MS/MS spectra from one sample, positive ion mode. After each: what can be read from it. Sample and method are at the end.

{"id": "S1", "parent_mz": 520.3403, "peakList": [[125.0013, 9, "C2H6O4P+"], [184.0747, 100, "C5H15NO4P+"], [185.0755, 9], [502.3276, 3], [507.4958, 5], [520.3408, 36, "C26H51NO7P+ (precursor)"]]}
ID: C26H51NO7P+; most likely C26H50NO7P as [M+H]+. No structure assigned. A better scan would help confirm this. (p = 0.75). Retention 8.0 min.

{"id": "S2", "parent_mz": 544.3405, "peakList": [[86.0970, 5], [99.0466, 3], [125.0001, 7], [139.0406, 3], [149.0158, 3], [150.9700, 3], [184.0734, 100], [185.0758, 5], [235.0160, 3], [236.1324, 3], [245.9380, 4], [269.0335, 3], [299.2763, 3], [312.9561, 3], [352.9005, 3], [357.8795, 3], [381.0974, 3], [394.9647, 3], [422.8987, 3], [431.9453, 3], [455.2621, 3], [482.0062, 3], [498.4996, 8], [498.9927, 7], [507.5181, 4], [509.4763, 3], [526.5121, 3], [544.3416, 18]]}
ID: Composition C28H51NO7P+; not identified further. Retention 8.0 min.

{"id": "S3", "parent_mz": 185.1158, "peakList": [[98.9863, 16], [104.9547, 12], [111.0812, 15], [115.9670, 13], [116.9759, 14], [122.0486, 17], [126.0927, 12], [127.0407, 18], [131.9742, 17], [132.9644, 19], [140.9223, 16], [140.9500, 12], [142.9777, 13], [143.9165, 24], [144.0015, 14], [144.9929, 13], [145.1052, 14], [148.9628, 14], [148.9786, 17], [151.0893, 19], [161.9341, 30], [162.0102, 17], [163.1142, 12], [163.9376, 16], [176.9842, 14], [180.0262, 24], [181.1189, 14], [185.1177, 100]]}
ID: No annotation. Retention 8.1 min.

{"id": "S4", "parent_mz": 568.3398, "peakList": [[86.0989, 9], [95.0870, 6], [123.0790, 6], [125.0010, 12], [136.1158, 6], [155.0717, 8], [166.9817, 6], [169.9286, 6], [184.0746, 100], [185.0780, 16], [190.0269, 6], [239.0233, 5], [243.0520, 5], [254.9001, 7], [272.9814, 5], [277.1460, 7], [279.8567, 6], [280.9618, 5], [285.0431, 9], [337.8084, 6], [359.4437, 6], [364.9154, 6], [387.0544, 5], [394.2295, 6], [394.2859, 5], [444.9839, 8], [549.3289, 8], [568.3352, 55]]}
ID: Unknown. Retention 8.1 min.

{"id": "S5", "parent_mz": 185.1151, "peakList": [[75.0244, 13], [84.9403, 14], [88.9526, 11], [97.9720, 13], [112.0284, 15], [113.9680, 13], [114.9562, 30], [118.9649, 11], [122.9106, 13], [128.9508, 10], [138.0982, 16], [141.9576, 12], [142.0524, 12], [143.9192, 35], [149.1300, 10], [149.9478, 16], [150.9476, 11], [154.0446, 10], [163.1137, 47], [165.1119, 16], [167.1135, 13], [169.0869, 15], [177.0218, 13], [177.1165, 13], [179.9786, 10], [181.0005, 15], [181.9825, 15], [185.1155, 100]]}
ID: No confident match or formula. Retention 8.1 min.

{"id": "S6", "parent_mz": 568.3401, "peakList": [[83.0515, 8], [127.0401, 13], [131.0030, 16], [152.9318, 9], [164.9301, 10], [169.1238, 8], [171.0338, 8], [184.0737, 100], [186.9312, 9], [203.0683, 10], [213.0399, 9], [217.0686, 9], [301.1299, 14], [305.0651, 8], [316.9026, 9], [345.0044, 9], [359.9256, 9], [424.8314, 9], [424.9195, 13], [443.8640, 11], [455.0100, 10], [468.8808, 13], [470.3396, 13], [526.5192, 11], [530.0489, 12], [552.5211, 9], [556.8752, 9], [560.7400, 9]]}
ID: Ion formula probably C30H51NO7P+. Retention 8.1 min.

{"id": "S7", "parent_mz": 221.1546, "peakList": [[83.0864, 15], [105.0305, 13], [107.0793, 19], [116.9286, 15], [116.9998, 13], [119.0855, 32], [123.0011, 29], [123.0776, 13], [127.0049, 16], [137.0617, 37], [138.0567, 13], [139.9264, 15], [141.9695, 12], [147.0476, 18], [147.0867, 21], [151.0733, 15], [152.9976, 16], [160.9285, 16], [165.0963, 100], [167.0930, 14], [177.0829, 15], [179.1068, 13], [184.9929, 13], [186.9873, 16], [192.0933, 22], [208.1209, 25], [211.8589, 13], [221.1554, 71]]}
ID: Composition C14H21O2+; not identified further. A better scan would help confirm this. Much of the strong signal is not assigned to this ion. Retention 8.1 min.

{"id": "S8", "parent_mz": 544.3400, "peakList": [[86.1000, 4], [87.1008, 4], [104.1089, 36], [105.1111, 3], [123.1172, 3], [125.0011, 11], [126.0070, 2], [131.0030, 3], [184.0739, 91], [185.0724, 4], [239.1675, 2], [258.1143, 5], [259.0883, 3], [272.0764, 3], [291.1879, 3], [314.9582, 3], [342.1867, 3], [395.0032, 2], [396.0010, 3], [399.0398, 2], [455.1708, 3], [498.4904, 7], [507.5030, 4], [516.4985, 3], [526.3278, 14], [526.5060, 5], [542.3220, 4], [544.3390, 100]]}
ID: Composition C26H52NNaO7P+; not identified further. Class: Glycerophospholipids. A better scan would help confirm this. (p = 0.97). Retention 8.2 min.

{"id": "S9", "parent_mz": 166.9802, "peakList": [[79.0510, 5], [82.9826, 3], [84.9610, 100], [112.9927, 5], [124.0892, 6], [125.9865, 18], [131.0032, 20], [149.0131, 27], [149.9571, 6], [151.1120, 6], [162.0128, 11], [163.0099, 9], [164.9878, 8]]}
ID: Probably not a sample metabolite as such: iron adduct ion, FeC6H7O2+. (p = 0.90). Retention 8.2 min.

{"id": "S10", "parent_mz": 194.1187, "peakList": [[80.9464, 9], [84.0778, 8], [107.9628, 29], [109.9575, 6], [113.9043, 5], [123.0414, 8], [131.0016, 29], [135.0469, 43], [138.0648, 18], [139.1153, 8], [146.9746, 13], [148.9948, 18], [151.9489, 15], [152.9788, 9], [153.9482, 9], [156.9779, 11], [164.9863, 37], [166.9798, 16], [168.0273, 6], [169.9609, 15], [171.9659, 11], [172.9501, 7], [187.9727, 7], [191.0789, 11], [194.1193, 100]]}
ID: Ion formula probably C11H16NO2+. A better scan would help confirm this. Much of the strong signal is not assigned to this ion. Retention 8.2 min.

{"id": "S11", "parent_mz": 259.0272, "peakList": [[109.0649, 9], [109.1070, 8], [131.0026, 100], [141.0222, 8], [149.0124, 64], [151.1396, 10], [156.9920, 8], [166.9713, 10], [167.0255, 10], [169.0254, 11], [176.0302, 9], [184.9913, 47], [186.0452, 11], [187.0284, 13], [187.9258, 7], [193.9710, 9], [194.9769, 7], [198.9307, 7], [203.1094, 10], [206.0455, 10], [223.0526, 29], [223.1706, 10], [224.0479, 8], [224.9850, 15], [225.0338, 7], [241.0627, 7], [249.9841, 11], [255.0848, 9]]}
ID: Formula candidates: C13H8ClN2O2+ 0.18. Precursor loses HCl to 223.0526. Retention 8.3 min.

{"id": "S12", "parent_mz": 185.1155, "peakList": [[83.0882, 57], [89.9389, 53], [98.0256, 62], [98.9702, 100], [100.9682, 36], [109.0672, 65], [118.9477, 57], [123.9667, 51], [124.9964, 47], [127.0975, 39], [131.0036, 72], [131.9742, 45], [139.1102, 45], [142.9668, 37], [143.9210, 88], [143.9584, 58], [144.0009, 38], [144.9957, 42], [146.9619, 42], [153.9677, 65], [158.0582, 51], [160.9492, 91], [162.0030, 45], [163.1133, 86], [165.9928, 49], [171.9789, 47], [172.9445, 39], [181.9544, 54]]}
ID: Precursor loses CH2O2 to 139.1102. Retention 8.3 min.

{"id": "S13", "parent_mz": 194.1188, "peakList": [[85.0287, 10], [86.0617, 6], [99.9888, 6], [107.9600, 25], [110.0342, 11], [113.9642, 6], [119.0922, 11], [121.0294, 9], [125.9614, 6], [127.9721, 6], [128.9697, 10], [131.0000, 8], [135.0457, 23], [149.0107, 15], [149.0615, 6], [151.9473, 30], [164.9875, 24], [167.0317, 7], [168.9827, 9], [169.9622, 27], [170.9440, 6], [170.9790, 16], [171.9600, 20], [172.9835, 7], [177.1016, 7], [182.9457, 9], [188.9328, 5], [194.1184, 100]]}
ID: Ion formula probably C11H16NO2+. A better scan would help confirm this. Much of the strong signal is not assigned to this ion. Retention 8.3 min.

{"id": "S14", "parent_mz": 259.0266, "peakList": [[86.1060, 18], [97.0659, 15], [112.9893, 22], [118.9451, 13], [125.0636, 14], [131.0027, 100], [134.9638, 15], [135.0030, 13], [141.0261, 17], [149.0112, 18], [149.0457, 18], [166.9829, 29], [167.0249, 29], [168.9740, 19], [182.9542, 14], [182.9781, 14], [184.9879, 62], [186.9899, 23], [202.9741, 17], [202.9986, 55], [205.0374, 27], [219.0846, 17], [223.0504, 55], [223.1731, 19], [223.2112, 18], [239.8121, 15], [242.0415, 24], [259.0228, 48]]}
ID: No confident match or formula. Retention 8.3 min.

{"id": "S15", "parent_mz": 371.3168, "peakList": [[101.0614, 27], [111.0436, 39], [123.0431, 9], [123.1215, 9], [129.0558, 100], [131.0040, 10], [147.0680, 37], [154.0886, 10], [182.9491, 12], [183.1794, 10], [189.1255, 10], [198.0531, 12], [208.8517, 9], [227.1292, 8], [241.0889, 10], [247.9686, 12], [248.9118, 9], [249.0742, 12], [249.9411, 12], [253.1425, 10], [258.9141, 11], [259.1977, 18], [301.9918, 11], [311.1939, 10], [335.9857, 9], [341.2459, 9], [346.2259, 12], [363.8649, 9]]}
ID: Ion formula probably C22H43O4+. Retention 8.3 min.

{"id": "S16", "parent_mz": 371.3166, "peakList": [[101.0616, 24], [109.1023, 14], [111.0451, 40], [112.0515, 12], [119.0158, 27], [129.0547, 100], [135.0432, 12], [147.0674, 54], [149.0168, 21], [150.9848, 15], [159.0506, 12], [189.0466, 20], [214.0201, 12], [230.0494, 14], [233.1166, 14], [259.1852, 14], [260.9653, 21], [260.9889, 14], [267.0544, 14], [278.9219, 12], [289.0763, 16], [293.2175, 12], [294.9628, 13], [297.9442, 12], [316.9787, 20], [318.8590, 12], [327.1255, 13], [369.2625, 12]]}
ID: Ion formula probably C22H43O4+. Much of the strong signal is not assigned to this ion. Retention 8.3 min.

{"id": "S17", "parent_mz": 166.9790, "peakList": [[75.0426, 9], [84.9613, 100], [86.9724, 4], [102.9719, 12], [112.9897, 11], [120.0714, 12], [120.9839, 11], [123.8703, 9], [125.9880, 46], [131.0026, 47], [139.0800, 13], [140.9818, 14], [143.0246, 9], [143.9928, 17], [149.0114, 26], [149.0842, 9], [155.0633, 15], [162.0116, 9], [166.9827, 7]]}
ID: Probably not a sample metabolite as such: iron adduct ion, FeC6H7O2+. (p = 0.90). Retention 8.3 min.

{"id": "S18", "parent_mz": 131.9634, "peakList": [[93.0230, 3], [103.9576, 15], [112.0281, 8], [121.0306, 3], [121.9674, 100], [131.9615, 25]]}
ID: Likely inorganic or metal-containing ion. (p = 0.80). Retention 8.3 min.

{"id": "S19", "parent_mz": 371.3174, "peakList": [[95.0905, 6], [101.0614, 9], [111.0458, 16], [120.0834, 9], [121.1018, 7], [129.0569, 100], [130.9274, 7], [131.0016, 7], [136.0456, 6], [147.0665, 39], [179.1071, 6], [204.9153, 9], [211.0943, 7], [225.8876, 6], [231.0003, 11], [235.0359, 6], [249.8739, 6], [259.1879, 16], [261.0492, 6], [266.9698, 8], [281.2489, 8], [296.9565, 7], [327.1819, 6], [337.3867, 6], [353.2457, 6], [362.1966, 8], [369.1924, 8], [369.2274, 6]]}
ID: Ion formula probably C22H43O4+. Much of the strong signal is not assigned to this ion. Retention 8.4 min.

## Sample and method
Organism or sample type: Mus musculus
MS platform: maXis 4G
Preparation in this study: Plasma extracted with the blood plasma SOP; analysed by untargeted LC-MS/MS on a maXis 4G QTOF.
Sample metadata: group: germ-free mouse
Title: Nobel twin study blood plasma
